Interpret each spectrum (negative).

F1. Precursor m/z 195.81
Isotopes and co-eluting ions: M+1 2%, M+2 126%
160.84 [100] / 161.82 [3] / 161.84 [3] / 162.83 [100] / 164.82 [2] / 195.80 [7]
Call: Likely inorganic or metal-containing ion. A better scan would help confirm this. Confidence 0.77. tR 16.0 min. CE 13.2.

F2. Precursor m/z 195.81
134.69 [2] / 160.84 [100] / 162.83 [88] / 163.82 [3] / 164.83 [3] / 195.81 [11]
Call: Likely inorganic or metal-containing ion. A better scan would help confirm this. Confidence 0.77. tR 18.1 min. CE 13.2.

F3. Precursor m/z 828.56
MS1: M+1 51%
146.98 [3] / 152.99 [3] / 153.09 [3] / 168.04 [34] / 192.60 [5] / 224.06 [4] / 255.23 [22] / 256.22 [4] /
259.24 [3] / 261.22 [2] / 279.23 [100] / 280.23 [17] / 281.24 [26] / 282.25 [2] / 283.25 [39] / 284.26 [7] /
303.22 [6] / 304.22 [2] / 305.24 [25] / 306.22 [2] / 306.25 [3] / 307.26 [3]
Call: Tentative composition C45H81NO10P-. The selected precursor is its M+2 isotope peak. tR 14.9 min. CE 64.

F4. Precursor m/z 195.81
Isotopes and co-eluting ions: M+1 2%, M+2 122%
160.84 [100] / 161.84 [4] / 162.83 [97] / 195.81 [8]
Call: Likely inorganic or metal-containing ion. A better scan would help confirm this. Confidence 0.77. tR 13.5 min. CE 13.2.

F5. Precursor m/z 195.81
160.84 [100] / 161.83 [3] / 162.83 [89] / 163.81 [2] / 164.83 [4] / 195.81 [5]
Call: Likely inorganic or metal-containing ion. A better scan would help confirm this. Confidence 0.78. tR 19.8 min. CE 13.2.

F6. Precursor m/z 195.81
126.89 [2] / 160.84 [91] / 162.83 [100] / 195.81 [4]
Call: Likely inorganic or metal-containing ion. A better scan would help confirm this. Confidence 0.78. tR 16.8 min. CE 13.2.

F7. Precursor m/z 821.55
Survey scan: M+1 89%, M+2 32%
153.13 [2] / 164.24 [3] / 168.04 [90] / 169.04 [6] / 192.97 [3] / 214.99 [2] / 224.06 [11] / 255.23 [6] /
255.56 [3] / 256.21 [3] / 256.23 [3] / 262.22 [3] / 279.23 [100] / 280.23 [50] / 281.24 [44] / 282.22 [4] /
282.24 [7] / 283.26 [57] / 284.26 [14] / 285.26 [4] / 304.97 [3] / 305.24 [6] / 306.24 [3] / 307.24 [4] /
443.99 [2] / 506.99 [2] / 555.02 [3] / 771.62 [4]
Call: Tentative composition C43H82O12P-. The call may need more than this one scan. tR 15.6 min. CE 63.

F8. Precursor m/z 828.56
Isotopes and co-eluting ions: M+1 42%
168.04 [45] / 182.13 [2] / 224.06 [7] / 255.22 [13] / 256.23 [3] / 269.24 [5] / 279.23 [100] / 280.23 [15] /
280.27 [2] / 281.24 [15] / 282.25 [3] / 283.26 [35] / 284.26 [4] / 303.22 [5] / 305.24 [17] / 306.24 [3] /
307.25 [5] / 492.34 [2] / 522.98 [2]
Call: Tentative composition C45H81NO10P-. The selected precursor is its M+2 isotope peak. tR 16.0 min. CE 64.

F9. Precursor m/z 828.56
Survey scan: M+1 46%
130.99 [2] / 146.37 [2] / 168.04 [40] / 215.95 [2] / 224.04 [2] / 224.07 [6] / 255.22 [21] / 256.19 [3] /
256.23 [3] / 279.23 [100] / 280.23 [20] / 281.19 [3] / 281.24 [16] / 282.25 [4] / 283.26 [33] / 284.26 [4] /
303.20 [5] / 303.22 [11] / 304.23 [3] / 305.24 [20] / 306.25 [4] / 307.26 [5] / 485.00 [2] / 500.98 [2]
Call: Tentative composition C45H81NO10P-. The selected precursor is its M+2 isotope peak. tR 15.5 min. CE 64.

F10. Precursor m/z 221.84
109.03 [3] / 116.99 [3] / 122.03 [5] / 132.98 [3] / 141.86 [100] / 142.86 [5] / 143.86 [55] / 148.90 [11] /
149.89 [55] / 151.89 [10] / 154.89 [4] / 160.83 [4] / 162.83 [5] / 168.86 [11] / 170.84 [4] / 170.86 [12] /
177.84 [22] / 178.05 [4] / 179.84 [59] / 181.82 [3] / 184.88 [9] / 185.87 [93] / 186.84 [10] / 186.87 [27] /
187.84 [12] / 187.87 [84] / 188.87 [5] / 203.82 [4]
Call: Likely inorganic or metal-containing ion. A better scan would help confirm this. Confidence 0.77. tR 17.0 min. CE 15.

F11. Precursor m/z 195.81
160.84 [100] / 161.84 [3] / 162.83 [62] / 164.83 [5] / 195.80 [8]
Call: Likely inorganic or metal-containing ion. A better scan would help confirm this. Confidence 0.78. tR 19.4 min. CE 13.2.

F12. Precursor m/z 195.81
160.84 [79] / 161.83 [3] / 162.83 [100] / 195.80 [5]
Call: Likely inorganic or metal-containing ion. A better scan would help confirm this. Confidence 0.77. tR 14.8 min. CE 13.2.

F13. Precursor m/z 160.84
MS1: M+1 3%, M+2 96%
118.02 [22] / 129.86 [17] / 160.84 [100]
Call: Likely inorganic or metal-containing ion. A better scan would help confirm this. Confidence 0.78. tR 19.9 min. CE 10.4.

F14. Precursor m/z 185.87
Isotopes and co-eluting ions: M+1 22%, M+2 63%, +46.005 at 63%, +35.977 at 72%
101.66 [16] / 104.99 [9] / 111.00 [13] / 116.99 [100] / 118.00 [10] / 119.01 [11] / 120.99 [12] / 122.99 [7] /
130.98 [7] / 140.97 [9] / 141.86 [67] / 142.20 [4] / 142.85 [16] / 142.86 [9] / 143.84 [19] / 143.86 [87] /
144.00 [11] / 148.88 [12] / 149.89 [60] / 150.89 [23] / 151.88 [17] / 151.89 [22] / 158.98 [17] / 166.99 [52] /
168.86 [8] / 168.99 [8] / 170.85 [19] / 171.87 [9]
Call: Likely inorganic or metal-containing ion. A better scan would help confirm this. Confidence 0.78. tR 16.6 min. CE 12.

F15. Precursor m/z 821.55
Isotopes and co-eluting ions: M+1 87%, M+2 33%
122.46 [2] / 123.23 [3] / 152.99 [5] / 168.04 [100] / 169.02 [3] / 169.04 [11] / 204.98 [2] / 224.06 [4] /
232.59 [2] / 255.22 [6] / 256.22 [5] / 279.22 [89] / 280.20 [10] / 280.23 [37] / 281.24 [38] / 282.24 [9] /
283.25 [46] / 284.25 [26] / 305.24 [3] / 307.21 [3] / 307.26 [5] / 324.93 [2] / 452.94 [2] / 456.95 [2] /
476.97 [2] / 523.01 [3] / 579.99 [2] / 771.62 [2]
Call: Tentative composition C43H82O12P-. The call may need more than this one scan. tR 14.5 min. CE 63.

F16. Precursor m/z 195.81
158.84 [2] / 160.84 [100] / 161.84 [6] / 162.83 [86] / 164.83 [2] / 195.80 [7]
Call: Likely inorganic or metal-containing ion. A better scan would help confirm this. Confidence 0.77. tR 13.1 min. CE 13.2.

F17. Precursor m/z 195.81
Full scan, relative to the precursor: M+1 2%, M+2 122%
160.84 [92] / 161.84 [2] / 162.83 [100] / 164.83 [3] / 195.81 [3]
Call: Likely inorganic or metal-containing ion. A better scan would help confirm this. Confidence 0.74. tR 15.5 min. CE 13.2.

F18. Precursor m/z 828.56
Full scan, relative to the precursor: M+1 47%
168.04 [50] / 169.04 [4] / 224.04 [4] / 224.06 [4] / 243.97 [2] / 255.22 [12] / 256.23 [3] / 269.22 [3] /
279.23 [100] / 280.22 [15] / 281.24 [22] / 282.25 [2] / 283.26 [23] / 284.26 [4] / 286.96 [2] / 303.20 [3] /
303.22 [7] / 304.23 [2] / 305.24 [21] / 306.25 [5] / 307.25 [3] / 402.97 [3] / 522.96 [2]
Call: Tentative composition C45H81NO10P-. The selected precursor is its M+2 isotope peak. tR 14.2 min. CE 64.

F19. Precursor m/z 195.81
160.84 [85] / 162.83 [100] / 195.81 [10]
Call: Likely inorganic or metal-containing ion. A better scan would help confirm this. Confidence 0.77. tR 20.6 min. CE 13.2.

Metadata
Organism or sample type: Homo sapiens
MS platform: Agilent 6550 QTOF
Preparation in this study: Chloroform-methanol (2:1) extraction split into aqueous and organic fractions, reconstituted in methanol-water with reserpine internal standard; HILIC and RPLC on Agilent 6550 Q-TOF, positive and negative ionization.
This injection: method: RPLC negative mode; material: follicular fluid; fertility status: Control; sample source: Follicular fluid
Data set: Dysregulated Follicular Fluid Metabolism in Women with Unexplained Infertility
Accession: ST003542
